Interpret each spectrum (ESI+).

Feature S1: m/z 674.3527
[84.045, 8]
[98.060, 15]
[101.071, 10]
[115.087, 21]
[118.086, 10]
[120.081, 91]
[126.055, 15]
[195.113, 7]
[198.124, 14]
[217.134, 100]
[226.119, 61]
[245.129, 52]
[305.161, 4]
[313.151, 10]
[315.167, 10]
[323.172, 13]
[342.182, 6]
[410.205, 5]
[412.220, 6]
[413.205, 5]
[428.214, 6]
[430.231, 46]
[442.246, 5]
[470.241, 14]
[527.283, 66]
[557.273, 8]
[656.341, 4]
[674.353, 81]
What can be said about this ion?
Likely CC(C)C(NC(=O)C(CO)NC(=O)C(CCC(N)=O)NC(=O)C1CCCN1C(=O)C1CCCN1C(=O)C(N)Cc1ccccc1)C(=O)O or a close isomer (C32H47N7O9, [M+H]+). Likely class: Polypeptides. Estimated probability 0.75. Observed at 2.5 min.
Candidates for C32H47N7O9 [M+H]+, with the chance of each: CC(C)C(NC(=O)C(CO)NC(=O)C(CCC(N)=O)NC(=O)C1CCCN1C(=O)C1CCCN1C(=O)C(N)Cc1ccccc1)C(=O)O 75%; none of these 25%

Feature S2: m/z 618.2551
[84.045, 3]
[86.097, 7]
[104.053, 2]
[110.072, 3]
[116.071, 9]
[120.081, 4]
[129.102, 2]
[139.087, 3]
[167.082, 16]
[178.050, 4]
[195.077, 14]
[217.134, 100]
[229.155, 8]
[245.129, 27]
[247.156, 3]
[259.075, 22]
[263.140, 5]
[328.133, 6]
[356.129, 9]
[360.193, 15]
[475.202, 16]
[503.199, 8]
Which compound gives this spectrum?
Fragments with one fitting formula: 167.082 C8H11N2O2+, 116.071 C5H10NO2+, 86.097 C5H12N+. Observed at 2.5 min.

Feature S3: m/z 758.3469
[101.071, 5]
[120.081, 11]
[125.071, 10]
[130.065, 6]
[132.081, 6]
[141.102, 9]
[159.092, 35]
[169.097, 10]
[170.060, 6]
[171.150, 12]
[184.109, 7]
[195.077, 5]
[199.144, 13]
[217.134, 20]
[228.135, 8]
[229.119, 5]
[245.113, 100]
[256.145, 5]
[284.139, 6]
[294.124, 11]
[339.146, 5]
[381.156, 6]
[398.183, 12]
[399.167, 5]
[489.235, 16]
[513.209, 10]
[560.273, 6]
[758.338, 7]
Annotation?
C34H48N9O11+; most likely C34H47N9O11 as [M+H]+. No structure assigned. A better scan would help confirm this. Estimated probability 0.78. Observed at 2.5 min.
Candidates for C34H47N9O11 [M+H]+, with the chance of each: CC(C)C(NC(=O)C(CCC(N)=O)NC(=O)C(CC(=O)O)NC(=O)C(Cc1c[nH]c2ccccc12)NC(=O)C1CCCN1C(=O)C(N)CC(N)=O)C(=O)O (in silico) 16%; none of these 84%

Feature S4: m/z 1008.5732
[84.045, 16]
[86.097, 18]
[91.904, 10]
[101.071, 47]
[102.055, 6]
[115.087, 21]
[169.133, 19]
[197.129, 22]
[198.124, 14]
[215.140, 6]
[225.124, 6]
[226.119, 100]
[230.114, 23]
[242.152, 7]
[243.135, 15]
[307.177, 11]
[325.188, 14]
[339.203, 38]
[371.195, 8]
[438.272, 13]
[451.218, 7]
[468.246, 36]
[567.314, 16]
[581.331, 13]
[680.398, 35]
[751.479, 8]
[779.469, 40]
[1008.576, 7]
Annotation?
Tentatively CCC(C)C(NC(=O)C(CCC(=O)O)NC(=O)C(CC(C)C)NC(=O)C(CCC(N)=O)NC(=O)C1CCCN1C(=O)C(N)C(C)C)C(=O)NC(C(=O)N1CCCC1C(=O)NC(CC(N)=O)C(=O)O)C(C)C or a related isomer (C46H77N11O14, [M+H]+). Estimated probability 0.51. Observed at 2.7 min.
Candidates for C46H77N11O14 [M+H]+, with the chance of each: CCC(C)C(NC(=O)C(CCC(=O)O)NC(=O)C(CC(C)C)NC(=O)C(CCC(N)=O)NC(=O)C1CCCN1C(=O)C(N)C(C)C)C(=O)NC(C(=O)N1CCCC1C(=O)NC(CC(N)=O)C(=O)O)C(C)C 24%; none of these 76%

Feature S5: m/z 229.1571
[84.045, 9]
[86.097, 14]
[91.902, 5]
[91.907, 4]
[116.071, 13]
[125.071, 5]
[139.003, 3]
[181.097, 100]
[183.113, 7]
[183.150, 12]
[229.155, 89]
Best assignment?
Unassigned. Observed at 2.9 min.

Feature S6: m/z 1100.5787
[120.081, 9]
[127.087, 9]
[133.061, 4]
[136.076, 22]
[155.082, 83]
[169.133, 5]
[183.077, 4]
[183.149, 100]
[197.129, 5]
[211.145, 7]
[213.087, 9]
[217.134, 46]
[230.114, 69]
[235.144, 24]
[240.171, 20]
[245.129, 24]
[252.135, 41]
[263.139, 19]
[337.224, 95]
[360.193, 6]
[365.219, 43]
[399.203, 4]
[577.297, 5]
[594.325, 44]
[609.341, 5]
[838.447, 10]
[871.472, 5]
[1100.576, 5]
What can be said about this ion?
Tentatively CCC(C)C(NC(=O)C1CCCN1C(=O)CNC(=O)C1CCCN1C(=O)C(Cc1ccccc1)NC(=O)C1CCCN1C(=O)C(Cc1ccc(O)cc1)NC(=O)C(N)C(C)C)C(=O)N1CCCC1C(=O)NC(CC(N)=O)C(=O)O or a related isomer (C55H77N11O13, [M+H]+). Likely class: Carboxylic acids and derivatives. Estimated probability 0.51. Observed at 2.9 min.
Candidates for C55H77N11O13 [M+H]+, with the chance of each: CCC(C)C(NC(=O)C1CCCN1C(=O)CNC(=O)C1CCCN1C(=O)C(Cc1ccccc1)NC(=O)C1CCCN1C(=O)C(Cc1ccc(O)cc1)NC(=O)C(N)C(C)C)C(=O)N1CCCC1C(=O)NC(CC(N)=O)C(=O)O 20%; none of these 80%

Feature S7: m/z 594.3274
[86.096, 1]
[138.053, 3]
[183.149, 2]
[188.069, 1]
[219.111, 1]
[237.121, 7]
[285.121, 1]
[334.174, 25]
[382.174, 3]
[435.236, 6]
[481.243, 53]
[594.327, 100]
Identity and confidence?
Tentatively CC(C)CC(NC(=O)C(Cc1ccccc1)NC(=O)C1CCCN1C(=O)C1CCCN1C(=O)C(N)C(C)C)C(=O)O or a related isomer (C30H45N5O6, [M+Na]+). Likely class: Polypeptides. Estimated probability 0.52. Observed at 3.0 min.
Candidates for C30H45N5O6 [M+Na]+, with the chance of each: CC(C)CC(NC(=O)C(Cc1ccccc1)NC(=O)C1CCCN1C(=O)C1CCCN1C(=O)C(N)C(C)C)C(=O)O 37%; CCC(C)C(NC(=O)C(Cc1ccccc1)NC(=O)C1CCCN1C(=O)C1CCCN1C(=O)C(N)C(C)C)C(=O)O (in silico) 7%; none of these 56%

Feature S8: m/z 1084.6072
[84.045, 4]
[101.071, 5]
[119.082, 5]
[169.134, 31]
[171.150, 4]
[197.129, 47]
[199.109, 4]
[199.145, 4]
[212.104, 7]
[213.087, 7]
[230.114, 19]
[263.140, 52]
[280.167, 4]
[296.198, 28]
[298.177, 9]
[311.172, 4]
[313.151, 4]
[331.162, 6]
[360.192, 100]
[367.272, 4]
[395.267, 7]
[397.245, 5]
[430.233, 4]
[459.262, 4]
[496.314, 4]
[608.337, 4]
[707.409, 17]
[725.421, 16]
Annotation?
Tentatively CC(C)C(NC(=O)C(NC(=O)C1CCCN1C(=O)C(NC(=O)C(CCC(N)=O)NC(=O)C(N)C(C)O)C(C)O)C(C)C)C(=O)NC(C(=O)N1CCCC1C(=O)N1CCCC1C(=O)NC(Cc1ccccc1)C(=O)O)C(C)C or a related isomer (C52H81N11O14, [M+H]+). Likely class: Carboxylic acids and derivatives. Estimated probability 0.51. Observed at 3.0 min.
Candidates for C52H81N11O14 [M+H]+, with the chance of each: CC(C)C(NC(=O)C(NC(=O)C1CCCN1C(=O)C(NC(=O)C(CCC(N)=O)NC(=O)C(N)C(C)O)C(C)O)C(C)C)C(=O)NC(C(=O)N1CCCC1C(=O)N1CCCC1C(=O)NC(Cc1ccccc1)C(=O)O)C(C)C 35%; none of these 65%

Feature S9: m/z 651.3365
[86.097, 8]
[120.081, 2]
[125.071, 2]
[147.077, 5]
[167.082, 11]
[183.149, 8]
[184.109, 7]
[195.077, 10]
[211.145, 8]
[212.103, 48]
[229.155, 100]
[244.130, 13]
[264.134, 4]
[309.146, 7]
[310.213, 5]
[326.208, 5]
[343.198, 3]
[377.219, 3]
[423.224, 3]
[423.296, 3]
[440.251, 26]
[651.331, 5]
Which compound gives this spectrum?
C30H47N6O10+; most likely C30H46N6O10 as [M+H]+. No structure assigned. A better scan would help confirm this. Estimated probability 0.89. Observed at 3.1 min.

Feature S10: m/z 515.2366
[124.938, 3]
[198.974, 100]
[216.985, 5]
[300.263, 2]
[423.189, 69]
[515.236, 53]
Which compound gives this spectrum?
Tentative formulas, best first: C22H35N4O10+, score 0.10. Observed at 4.9 min.

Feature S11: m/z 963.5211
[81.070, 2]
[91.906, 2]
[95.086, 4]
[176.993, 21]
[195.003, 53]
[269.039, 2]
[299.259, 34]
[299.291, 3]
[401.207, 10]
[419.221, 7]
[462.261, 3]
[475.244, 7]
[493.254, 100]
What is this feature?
Ion formula probably C42H86NaO18P2+. Estimated probability 0.86. Observed at 4.9 min.

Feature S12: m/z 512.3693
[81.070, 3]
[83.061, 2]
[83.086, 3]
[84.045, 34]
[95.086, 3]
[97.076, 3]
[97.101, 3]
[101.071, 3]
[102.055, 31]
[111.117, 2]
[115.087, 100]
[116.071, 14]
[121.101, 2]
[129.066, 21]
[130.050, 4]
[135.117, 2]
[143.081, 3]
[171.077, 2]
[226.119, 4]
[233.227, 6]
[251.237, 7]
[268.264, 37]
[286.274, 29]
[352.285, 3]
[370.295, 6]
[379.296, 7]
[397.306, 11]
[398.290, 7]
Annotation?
C27H50N3O6+; most likely C27H49N3O6 as [M+H]+. No structure assigned. Likely class: Carboxylic acids and derivatives. Estimated probability 0.88. Observed at 5.2 min.
Candidates for C27H49N3O6 [M+H]+, with the chance of each: CCCCCCCCCCCCCCC(O)CC(=O)NC(CCC(=O)O)C(=O)N1CCCC1C(N)=O (in silico) 6%; CCCCCCCCCCCCCCC(O)CC(=O)NC(CCC(=O)O)C(=O)NC1CCCNC1=O (in silico) 4%; none of these 90%

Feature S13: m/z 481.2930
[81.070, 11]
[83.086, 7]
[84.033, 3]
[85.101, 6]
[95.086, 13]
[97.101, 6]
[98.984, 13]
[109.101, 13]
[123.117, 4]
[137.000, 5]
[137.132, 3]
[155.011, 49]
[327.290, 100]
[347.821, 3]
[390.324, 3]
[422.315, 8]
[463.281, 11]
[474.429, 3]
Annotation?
Losses from the precursor: H2O to 463.281. Ion formula probably C23H46O8P+. Likely class: Glycerophospholipids. Estimated probability 0.79. Observed at 5.2 min.

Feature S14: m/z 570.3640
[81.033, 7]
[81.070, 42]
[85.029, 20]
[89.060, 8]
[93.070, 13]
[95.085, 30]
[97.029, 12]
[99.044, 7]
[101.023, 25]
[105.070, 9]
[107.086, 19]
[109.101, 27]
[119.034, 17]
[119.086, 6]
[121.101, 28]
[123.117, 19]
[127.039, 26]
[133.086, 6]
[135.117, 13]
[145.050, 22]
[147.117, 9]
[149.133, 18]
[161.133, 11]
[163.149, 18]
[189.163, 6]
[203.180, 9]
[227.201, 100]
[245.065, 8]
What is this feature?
Ion formula probably C28H53NNaO9+. Another ion of the same compound would help confirm this. Estimated probability 0.58. Observed at 5.3 min.

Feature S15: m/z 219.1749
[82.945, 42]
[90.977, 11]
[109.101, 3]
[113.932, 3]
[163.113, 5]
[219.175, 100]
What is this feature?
Losses from the precursor: C4H8 to 163.113. Composition C15H23O+; not identified further. Observed at 5.3 min.

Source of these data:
Source: Bacillus subtilis
Mass spectrometer: Q Exactive
Study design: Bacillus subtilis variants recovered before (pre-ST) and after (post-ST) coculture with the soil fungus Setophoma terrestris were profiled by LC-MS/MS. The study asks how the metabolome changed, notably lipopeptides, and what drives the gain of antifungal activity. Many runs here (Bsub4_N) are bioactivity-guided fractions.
Title: Bacillus-Fungus interaction IV
Tags: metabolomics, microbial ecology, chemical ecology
